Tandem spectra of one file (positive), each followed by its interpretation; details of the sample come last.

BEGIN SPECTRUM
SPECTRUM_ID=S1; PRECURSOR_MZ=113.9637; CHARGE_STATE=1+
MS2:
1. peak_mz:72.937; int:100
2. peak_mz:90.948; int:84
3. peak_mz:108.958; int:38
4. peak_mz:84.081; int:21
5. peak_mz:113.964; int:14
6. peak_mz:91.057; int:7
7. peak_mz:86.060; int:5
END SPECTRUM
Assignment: Probably not a sample metabolite as such: iron adduct ion, FeC2H4NO+. Estimated probability 0.97. RT = 6.7 min

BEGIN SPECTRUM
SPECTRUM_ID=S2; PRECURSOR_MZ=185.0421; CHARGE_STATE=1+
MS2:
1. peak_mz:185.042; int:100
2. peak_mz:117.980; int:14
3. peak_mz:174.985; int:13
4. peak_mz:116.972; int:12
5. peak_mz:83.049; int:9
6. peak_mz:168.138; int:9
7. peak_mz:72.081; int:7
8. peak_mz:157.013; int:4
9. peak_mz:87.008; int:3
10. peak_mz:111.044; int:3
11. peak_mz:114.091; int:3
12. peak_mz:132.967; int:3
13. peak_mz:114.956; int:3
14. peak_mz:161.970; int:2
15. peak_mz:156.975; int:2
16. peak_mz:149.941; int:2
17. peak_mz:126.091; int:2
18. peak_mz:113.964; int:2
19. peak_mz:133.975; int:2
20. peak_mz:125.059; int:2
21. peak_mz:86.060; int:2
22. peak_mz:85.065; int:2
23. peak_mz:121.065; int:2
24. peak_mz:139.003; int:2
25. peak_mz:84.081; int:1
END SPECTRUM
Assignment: Ion formula probably C6H10NaO5+. A better scan would help confirm this. RT = 6.7 min

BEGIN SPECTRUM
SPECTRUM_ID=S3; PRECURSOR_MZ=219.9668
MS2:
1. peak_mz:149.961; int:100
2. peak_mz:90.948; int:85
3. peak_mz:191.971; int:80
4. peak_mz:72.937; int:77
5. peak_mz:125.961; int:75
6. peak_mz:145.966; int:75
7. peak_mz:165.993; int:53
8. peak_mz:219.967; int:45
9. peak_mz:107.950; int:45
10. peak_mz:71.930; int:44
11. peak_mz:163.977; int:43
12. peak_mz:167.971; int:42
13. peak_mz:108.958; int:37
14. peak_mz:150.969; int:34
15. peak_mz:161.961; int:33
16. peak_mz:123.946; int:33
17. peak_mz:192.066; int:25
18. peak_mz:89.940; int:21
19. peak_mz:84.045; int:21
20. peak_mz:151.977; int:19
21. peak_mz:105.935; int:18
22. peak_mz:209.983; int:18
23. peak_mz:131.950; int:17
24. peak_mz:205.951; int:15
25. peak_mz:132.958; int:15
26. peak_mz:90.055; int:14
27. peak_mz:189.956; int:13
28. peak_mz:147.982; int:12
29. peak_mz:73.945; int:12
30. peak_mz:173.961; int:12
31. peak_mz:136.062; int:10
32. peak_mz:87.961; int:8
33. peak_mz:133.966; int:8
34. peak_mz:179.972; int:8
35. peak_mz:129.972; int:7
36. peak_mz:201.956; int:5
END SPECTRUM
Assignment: Reads as inorganic or metal-containing ion. Estimated probability 0.80. RT = 6.7 min

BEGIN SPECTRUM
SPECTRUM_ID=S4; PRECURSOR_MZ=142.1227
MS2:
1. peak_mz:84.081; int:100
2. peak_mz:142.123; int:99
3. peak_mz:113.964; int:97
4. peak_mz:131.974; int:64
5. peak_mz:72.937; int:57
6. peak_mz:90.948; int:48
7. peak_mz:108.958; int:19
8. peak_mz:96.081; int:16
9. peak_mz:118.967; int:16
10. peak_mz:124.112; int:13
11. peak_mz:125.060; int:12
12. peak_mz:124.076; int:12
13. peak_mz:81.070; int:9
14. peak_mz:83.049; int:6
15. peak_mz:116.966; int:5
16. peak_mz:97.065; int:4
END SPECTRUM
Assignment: C8H16NO+; most likely C8H15NO as [M+H]+. No structure assigned. RT = 6.7 min

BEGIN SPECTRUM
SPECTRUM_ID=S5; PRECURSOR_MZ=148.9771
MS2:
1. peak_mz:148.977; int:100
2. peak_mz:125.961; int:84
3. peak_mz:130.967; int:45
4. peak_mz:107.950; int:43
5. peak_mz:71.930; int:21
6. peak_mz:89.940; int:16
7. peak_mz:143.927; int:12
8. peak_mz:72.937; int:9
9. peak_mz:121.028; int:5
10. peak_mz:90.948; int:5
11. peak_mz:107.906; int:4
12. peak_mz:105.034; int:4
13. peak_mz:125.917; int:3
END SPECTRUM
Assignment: Probably not a sample metabolite as such: iron adduct ion, FeC2H7NO3+. Estimated probability 0.97. RT = 6.8 min

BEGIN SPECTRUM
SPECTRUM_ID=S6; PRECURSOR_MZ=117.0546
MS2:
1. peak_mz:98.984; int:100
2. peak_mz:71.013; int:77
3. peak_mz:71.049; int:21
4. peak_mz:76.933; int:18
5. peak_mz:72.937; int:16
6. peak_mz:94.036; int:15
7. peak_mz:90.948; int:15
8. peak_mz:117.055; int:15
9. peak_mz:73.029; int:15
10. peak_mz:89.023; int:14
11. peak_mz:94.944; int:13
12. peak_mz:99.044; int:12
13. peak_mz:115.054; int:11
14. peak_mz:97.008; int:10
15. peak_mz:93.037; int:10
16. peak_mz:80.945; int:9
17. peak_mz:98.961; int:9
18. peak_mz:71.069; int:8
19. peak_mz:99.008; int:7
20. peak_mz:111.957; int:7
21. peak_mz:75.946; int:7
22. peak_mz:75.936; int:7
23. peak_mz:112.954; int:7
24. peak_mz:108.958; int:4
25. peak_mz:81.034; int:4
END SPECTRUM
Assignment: C5H9O3+; most likely C5H8O3 as [M+H]+. No structure assigned. RT = 6.8 min

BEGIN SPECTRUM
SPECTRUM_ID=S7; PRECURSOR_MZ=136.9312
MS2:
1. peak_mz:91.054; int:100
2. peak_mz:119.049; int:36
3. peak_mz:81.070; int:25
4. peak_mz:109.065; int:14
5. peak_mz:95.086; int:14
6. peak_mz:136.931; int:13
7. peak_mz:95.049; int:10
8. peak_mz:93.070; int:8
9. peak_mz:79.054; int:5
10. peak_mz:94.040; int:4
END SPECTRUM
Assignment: Unknown. RT = 6.8 min

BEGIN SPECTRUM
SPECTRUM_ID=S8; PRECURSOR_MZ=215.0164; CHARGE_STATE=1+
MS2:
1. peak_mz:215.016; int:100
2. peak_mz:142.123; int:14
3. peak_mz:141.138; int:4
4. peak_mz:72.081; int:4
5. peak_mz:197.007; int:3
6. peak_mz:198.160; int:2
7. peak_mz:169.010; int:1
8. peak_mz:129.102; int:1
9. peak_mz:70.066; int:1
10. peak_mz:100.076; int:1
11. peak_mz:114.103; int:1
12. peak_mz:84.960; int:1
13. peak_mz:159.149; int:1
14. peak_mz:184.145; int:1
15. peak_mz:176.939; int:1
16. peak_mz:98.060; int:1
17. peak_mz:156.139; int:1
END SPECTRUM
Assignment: Ion formula probably C6H8NaO7+. RT = 6.8 min

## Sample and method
Sample origin: Solanum lycopersicum
Mass spectrometer: Q Exactive
Study design: Untargeted LC-MS profiling of tomato (Solanum lycopersicum) tissues, seedlings, soil and endophytic fungi (Ampelomyces, Penicillium). The design compares plant parts and seedling stages.
Material: Roots
Extract: methanol-water (1:1)
Method: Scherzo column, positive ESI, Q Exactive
Study: Tomato Endophyte Positive Mode
Keywords: Tomato, Endophyte
Accession: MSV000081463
